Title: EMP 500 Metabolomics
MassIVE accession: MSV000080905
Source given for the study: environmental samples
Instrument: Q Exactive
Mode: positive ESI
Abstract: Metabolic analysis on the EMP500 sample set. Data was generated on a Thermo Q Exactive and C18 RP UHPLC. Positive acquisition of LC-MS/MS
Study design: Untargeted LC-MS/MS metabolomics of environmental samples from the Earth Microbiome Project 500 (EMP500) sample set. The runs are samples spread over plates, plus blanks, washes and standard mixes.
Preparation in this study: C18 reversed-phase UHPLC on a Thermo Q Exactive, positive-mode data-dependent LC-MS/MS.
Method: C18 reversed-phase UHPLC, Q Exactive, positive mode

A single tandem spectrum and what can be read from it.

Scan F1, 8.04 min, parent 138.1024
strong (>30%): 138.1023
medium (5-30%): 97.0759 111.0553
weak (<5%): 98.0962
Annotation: Composition C7H12N3+; not identified further.
